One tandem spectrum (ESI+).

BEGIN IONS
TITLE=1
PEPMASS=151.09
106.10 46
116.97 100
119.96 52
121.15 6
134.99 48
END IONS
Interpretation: Ion formula probably C8H11N2O+. tR 1.7 min.

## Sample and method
Listed for the study as a whole: Acropora, Porites
Mass spectrometer: maXis
Study design: Coral holobionts on remote reef islands were sampled along transects across the interface with competing algae or other corals. Samples A to E run from coral, through the interaction zone, into the competitor. The study tests how self versus non-self interactions change the coral metabolome.
Preparation in this study: Tissue discs extracted in 70% methanol/30% water; Bruker maXis qTOF, water-acetonitrile gradient with 0.1% formic acid, 0.5 ml/min, positive mode data-dependent MS/MS.
Method: maXis qTOF positive mode
Material: coral or algae tissue disc
Setting: Vostok island
Transect sample: A
Extract: 70% methanol
Project: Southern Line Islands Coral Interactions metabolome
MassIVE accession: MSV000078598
